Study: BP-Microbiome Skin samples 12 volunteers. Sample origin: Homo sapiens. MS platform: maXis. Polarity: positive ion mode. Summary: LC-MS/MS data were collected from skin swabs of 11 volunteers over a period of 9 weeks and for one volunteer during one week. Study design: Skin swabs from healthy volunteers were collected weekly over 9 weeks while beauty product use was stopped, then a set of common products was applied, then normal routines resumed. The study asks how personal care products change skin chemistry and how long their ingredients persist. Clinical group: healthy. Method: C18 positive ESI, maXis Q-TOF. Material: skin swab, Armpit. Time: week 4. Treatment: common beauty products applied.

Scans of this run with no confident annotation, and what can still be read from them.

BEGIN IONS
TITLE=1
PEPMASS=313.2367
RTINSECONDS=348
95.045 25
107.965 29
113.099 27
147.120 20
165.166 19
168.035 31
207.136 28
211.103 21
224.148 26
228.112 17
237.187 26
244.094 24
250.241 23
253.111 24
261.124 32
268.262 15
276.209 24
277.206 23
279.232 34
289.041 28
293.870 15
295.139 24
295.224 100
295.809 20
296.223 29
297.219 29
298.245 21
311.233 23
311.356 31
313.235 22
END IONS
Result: Ion formula probably C18H33O4+. A better scan would help confirm this. Some main peaks are unassigned, so the spectrum may be mixed.

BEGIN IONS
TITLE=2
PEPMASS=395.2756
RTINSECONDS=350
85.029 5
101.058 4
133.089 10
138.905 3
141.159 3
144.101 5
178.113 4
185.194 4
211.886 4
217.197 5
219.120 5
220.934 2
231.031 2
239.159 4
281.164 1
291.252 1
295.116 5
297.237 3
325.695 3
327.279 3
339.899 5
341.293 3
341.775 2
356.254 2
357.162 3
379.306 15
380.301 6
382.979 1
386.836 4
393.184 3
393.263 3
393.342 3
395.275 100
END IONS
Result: Ion formula probably C21H40NaO5+. This ion alone may not settle the call.

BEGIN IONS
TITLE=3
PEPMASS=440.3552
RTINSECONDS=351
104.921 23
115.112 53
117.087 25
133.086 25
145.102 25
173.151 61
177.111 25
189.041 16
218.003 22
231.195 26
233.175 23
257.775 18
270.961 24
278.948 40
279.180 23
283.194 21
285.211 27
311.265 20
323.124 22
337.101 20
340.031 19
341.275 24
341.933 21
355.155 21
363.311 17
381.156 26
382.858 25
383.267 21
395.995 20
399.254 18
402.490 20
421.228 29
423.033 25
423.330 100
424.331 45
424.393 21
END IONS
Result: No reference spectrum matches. No formula scored well. Precursor loses NH3 to 423.330. Small ions: 145.102 C11H13+.

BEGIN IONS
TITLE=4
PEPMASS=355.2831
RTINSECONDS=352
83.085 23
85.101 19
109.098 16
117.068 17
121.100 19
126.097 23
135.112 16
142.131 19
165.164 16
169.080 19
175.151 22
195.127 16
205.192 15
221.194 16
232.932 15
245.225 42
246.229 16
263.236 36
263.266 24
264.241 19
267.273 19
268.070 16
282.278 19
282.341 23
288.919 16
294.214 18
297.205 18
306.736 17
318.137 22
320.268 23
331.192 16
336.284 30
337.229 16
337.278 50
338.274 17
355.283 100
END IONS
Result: The ion is C21H39O4+. A better scan would help confirm this. Some main peaks are unassigned, so the spectrum may be mixed.

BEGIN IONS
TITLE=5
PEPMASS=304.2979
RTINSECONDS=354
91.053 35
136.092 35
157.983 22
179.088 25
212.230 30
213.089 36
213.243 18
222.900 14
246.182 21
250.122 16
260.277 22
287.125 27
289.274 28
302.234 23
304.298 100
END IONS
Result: The ion is C21H38N+. A better scan would help confirm this. Some main peaks are unassigned, so the spectrum may be mixed.

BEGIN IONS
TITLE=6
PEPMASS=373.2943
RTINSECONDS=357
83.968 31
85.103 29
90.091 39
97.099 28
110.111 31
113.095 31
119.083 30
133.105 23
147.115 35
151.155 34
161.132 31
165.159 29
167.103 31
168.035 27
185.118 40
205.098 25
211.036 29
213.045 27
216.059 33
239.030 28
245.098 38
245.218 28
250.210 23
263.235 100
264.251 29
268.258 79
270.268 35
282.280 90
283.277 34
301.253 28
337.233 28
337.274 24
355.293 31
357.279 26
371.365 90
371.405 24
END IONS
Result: The ion is C21H41O5+. A better scan would help confirm this. Some main peaks are unassigned, so the spectrum may be mixed.

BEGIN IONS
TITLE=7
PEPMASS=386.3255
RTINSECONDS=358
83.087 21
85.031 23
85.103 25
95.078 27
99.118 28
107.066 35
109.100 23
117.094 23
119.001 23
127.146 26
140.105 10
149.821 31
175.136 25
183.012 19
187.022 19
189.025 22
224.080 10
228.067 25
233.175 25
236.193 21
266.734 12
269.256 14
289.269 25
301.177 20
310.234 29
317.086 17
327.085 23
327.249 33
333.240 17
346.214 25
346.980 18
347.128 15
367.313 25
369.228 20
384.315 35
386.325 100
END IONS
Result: Ion formula probably C22H44NO4+. A better scan would help confirm this. Some main peaks are unassigned, so the spectrum may be mixed.

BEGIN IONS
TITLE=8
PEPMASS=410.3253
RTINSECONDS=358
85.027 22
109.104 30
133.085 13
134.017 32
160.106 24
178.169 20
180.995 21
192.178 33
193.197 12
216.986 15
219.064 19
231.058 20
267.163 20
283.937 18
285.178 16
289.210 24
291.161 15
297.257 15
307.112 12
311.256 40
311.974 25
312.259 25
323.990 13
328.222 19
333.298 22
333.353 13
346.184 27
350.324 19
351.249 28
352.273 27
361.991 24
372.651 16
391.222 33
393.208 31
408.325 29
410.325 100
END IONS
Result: Ion formula probably C24H44NO4+. A better scan would help confirm this. Some main peaks are unassigned, so the spectrum may be mixed.

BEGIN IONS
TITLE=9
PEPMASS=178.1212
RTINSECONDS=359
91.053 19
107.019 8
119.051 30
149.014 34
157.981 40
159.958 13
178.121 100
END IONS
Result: The ion is C11H16NO+. A better scan would help confirm this.

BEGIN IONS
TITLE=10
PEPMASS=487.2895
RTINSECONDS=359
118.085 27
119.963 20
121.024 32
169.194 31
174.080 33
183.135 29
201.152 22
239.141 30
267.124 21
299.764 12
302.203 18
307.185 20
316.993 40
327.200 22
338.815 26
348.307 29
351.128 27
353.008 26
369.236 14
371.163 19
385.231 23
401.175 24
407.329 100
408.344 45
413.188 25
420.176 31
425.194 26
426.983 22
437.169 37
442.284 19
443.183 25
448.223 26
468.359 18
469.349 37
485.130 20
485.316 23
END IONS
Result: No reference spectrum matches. No formula scored well. Small ions: 169.194 C12H25+, 118.085 C5H12NO2+.

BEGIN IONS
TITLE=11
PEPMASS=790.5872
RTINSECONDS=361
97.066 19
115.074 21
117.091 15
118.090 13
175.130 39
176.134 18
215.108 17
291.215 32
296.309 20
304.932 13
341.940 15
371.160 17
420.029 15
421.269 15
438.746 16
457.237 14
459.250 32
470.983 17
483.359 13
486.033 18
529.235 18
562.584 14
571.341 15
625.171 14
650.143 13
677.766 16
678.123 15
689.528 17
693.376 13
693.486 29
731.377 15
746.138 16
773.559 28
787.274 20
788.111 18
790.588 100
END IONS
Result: Ion formula probably C39H84NO14+. The call may need more than this one scan.

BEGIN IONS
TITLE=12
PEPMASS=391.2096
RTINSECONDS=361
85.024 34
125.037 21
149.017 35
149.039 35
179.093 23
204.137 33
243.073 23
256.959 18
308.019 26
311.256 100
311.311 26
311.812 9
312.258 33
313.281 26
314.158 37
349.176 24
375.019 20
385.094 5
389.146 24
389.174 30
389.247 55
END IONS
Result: Ion formula probably C17H36NaO6S+. A better scan would help confirm this. Some main peaks are unassigned, so the spectrum may be mixed.

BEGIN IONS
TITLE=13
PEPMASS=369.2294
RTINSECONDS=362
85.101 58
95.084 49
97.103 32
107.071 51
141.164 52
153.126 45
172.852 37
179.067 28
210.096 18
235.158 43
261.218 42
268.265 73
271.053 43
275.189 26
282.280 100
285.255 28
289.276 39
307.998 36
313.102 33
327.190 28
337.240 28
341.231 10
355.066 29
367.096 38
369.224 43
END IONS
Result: Ion formula probably C17H37O6S+. This ion alone may not settle the call. Some main peaks are unassigned, so the spectrum may be mixed.

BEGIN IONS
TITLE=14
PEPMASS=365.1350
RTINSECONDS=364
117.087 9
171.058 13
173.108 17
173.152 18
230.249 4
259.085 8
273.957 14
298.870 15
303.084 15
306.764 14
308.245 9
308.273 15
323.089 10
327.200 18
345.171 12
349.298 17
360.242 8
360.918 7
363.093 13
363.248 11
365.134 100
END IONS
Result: Ion formula probably C20H22NaO5+. This ion alone may not settle the call. Some main peaks are unassigned, so the spectrum may be mixed.

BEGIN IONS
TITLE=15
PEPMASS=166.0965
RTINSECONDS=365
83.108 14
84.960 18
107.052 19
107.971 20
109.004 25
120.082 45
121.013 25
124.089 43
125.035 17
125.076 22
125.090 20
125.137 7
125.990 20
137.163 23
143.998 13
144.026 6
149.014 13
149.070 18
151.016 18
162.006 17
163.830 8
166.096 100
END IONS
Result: Ion formula probably C8H12N3O+. A better scan would help confirm this. Some main peaks are unassigned, so the spectrum may be mixed.

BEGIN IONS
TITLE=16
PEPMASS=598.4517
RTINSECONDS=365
99.079 10 C6H11O+
101.095 11 C6H13O+
110.011 5
115.075 12 C6H11O2+
117.091 5 C6H13O2+
133.086 7 C6H13O3+
157.122 48 C9H17O2+
158.126 11
159.136 6
175.130 14
199.121 6
215.164 21 C12H23O3+
216.166 7
232.893 5
233.186 5
238.051 6
273.208 11
285.181 5
291.216 5 C15H31O5+
294.208 5 C17H28NO3+
309.223 5 C22H29O+
331.240 6
349.259 5 C18H37O6+
350.815 5
407.291 8
413.188 5
417.669 7
456.731 5
517.369 33 C28H53O8+ (loss of C2H11NO2)
518.373 10
519.375 5
536.383 5 C27H54NO9+ (loss of C3H10O)
581.428 28 C30H61O10+ (loss of NH3)
582.429 12
583.430 5
598.452 100 precursor
END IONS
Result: The ion is C30H64NO10+. A better scan would help confirm this. (p = 0.97)
